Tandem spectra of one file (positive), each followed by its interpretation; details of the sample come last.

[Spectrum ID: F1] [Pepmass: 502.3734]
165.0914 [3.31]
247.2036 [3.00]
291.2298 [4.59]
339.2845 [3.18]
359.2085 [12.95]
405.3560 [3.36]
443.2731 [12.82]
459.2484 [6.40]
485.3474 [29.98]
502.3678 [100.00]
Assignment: Mass differences fit NH3 to 485.3474. tR 95 s.

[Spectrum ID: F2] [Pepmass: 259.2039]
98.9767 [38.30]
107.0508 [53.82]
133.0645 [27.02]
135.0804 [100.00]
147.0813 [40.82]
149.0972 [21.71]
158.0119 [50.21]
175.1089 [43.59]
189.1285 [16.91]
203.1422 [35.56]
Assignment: Mass differences fit C4H8 to 203.1422. tR 96 s.

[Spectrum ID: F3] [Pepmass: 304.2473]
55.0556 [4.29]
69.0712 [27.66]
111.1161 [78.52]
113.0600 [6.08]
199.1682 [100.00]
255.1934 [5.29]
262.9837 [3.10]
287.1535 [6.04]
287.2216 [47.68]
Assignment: Mass differences fit NH3 to 287.2216. By mass alone: 111.1161 C8H15+. tR 97 s.

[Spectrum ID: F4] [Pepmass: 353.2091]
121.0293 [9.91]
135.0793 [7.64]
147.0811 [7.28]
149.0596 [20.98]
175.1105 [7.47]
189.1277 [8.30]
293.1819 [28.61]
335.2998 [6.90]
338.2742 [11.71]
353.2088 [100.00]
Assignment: Not annotated. tR 97 s.

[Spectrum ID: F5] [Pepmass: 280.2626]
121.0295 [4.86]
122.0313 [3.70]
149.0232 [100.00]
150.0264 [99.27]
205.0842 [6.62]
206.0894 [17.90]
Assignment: Tentative composition C18H34NO+. This ion alone may not settle the call. Some main peaks are unassigned, so the spectrum may be mixed. tR 98 s.

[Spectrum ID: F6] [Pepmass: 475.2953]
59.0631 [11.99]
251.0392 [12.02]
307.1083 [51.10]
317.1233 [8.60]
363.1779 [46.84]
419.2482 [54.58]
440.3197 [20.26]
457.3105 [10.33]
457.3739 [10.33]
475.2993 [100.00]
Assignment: The ion is C28H44O4P+. This scan alone may not settle the call. tR 100 s.

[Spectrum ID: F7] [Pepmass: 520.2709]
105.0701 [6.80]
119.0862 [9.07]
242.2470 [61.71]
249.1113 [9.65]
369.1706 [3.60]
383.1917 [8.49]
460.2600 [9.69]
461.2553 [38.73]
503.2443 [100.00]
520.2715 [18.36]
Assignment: Tentative composition C31H38NO6+. tR 100 s.
Peak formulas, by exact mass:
  520.2715 = C31H38NO6+ precursor
  503.2443 = C31H35O6+ (loss of NH3)
  461.2553 = C29H35NO4+•
  249.1113 = C14H17O4+
  119.0862 = C9H11+
  105.0701 = C8H9+

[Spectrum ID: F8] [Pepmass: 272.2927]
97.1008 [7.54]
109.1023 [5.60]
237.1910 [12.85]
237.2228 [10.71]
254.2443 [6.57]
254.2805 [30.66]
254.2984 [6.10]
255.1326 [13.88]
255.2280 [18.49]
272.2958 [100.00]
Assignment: Not annotated. tR 101 s.

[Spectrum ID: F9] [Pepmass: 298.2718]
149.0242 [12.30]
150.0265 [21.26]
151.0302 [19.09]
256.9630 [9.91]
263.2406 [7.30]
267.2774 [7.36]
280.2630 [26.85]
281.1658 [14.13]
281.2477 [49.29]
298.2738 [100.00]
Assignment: The ion is C18H36NO2+. This scan alone may not settle the call. tR 101 s.

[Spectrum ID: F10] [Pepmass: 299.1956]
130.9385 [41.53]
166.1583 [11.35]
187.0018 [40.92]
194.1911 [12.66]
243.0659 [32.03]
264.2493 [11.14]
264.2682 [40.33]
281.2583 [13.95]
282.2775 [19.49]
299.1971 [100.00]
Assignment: By mass alone: 166.1583 C11H20N+. tR 101 s.

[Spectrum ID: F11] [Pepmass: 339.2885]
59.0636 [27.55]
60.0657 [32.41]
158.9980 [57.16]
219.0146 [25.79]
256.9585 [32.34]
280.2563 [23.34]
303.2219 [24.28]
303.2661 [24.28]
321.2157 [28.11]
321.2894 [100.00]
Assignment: Unknown. tR 101 s.

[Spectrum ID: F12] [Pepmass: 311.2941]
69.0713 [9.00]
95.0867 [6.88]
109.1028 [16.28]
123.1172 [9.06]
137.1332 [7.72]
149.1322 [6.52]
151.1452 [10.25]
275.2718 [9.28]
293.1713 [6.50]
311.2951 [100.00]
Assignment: The ion is C20H39O2+. tR 103 s.

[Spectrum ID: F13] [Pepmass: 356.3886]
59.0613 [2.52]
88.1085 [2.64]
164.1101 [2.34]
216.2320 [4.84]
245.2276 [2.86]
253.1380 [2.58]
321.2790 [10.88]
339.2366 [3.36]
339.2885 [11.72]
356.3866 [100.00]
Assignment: By mass alone: 59.0613 C2H7N2+. tR 103 s.

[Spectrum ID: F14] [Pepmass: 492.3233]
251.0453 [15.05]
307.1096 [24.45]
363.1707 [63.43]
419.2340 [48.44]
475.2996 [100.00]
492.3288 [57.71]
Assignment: Tentative formulas, best first: C28H47NO4P+ (score 0.32, explains 66%). tR 104 s.

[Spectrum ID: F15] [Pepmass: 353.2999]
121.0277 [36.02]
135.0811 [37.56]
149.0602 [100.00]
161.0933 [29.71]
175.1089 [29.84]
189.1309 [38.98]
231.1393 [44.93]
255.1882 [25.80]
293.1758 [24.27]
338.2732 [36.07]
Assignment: By mass alone: 135.0811 C9H11O+. tR 106 s.

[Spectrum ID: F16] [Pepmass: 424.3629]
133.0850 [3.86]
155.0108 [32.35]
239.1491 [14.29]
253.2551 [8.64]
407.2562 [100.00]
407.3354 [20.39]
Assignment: Tentative composition C22H50NO6+. This ion alone may not settle the call. Some main peaks are unassigned, so the spectrum may be mixed. tR 106 s.

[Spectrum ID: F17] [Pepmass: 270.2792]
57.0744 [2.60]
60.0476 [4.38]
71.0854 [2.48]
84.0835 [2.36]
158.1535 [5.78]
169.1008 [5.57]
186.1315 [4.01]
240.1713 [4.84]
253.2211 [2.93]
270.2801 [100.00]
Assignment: Tentative composition C17H36NO+. tR 111 s.

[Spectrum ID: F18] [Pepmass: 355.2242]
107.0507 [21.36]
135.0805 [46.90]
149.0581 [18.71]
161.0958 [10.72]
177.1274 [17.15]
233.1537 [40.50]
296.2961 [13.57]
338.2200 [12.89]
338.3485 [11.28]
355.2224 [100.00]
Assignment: Tentative composition C21H32NaO3+. tR 112 s.
Peak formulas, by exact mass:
  355.2224 = C21H32NaO3+ precursor
  338.2200 = C21H31NaO2+•
  233.1537 = C15H21O2+
  177.1274 = C12H17O+
  161.0958 = C11H13O+
  149.0581 = C7H10NaO2+
  135.0805 = C9H11O+

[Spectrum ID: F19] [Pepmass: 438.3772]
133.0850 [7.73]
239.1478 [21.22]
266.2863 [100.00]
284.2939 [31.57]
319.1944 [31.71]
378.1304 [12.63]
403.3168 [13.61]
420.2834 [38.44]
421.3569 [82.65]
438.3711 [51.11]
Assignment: The ion is C23H52NO6+. This scan alone may not settle the call. tR 112 s.

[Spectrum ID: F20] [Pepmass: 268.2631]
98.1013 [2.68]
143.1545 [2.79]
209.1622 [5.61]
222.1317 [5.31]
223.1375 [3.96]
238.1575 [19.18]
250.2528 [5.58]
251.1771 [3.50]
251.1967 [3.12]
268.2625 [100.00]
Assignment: Tentative composition C17H34NO+. This ion alone may not settle the call. tR 116 s.

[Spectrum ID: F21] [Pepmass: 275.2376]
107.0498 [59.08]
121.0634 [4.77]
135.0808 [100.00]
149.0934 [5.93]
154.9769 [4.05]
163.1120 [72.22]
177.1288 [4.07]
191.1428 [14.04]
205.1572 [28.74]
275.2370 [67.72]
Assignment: Tentative formulas, best first: C19H31O+ (score 0.64, explains 55%). If C19H31O+: assigned ions: 191.1428 C13H19O+, 163.1120 C11H15O+, 135.0808 C9H11O+, 107.0498 C7H7O+. tR 132 s.

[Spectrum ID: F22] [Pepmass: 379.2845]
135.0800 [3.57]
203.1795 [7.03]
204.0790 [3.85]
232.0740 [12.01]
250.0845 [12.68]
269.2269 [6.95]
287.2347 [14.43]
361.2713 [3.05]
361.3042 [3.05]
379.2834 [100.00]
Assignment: The ion is C23H39O4+. This scan alone may not settle the call. tR 133 s.

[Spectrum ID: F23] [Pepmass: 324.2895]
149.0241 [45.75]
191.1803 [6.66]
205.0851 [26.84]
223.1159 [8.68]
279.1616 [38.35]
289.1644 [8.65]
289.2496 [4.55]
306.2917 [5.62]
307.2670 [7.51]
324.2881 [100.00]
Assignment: Tentative composition C20H38NO2+. The call may need more than this one scan. tR 134 s.

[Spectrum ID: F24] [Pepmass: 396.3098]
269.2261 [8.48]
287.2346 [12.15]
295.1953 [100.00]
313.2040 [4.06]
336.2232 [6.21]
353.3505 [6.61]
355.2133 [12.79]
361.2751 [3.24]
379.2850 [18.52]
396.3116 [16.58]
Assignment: The ion is C23H42NO4+. Some main peaks are unassigned, so the spectrum may be mixed. tR 135 s.

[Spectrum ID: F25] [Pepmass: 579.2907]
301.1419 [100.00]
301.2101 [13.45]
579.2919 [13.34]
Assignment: Tentative composition C32H44NaO8+. tR 136 s.

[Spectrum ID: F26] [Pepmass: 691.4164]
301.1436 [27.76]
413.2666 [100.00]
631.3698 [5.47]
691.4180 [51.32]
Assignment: Tentative formulas, best first: C37H59N2O10+ (score 0.09, explains 86%). tR 136 s.

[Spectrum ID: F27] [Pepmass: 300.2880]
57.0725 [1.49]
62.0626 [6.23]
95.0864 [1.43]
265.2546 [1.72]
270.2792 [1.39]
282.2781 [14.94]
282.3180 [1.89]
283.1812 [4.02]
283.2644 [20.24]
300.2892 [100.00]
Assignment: [M+H]+ of C18H37NO2; a weak lead is Palmitoylethanolamide, CCCCCCCCCCCCCCCC(=O)NCCO or something close to it. tR 138 s.
Peak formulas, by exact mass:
  300.2892 = C18H38NO2+ precursor
  283.2644 = C18H35O2+ (loss of NH3)
  282.2781 = C18H36NO+ (loss of H2O)
  270.2792 = C17H36NO+ (loss of CH2O)
  95.0864 = C7H11+
Candidates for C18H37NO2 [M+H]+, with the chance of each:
  Palmitoylethanolamide, CCCCCCCCCCCCCCCC(=O)NCCO, p=0.53
  none of these, p=0.47

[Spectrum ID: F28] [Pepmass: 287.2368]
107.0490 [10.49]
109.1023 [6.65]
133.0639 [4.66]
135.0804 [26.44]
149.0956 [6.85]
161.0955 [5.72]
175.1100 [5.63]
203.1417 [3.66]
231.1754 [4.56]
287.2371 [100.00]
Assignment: Ion C20H31O+, likely [M+H]+ of C20H30O; structure open. tR 140 s.
Peak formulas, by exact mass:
  287.2371 = C20H31O+ precursor
  231.1754 = C16H23O+ (loss of C4H8)
  161.0955 = C11H13O+
  149.0956 = C10H13O+
  135.0804 = C9H11O+
  133.0639 = C9H9O+
  107.0490 = C7H7O+

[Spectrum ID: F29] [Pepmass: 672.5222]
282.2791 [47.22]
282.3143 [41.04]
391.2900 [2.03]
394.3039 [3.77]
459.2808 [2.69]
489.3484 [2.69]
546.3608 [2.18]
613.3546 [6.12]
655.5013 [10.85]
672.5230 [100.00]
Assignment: Tentative composition C34H74NO11+. This scan alone may not settle the call. tR 141 s.
Peak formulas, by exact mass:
  672.5230 = C34H74NO11+ precursor
  655.5013 = C34H71O11+ (loss of NH3)
  459.2808 = C20H43O11+
  282.3143 = C19H40N+
  282.2791 = C18H36NO+

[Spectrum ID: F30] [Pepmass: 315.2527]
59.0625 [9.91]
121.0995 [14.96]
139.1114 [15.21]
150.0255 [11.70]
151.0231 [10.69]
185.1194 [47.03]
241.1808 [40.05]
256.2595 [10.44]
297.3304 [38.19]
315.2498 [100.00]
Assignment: Unassigned. tR 142 s.

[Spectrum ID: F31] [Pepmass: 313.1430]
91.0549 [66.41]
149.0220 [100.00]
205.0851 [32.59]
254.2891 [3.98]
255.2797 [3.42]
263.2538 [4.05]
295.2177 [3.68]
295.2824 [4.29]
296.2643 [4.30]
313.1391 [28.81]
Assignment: The ion is C19H21O4+. This scan alone may not settle the call. tR 145 s.

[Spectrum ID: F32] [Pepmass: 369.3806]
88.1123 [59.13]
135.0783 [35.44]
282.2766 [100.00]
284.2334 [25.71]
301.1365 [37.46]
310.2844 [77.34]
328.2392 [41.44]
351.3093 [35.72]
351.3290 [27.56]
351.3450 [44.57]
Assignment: By mass alone: 88.1123 C5H14N+. tR 145 s.

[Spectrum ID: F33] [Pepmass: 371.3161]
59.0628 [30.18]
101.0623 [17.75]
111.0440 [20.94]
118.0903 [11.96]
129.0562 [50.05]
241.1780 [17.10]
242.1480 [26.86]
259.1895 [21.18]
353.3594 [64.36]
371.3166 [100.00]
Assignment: Tentative composition C22H43O4+. tR 145 s.

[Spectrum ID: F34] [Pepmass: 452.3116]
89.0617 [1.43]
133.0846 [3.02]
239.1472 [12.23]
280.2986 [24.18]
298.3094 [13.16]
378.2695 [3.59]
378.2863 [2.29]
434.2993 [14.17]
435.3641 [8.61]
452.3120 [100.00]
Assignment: Tentative composition C22H47NO6P+. This scan alone may not settle the call. tR 146 s.

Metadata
Source: Mus musculus
Study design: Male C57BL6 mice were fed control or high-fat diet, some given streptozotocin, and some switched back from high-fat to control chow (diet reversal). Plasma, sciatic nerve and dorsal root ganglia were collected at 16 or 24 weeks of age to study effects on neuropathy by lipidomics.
Run details: treatment: control diet; strain: C57BL/6; material: dorsal root ganglia; time: 16 weeks of age
Dataset: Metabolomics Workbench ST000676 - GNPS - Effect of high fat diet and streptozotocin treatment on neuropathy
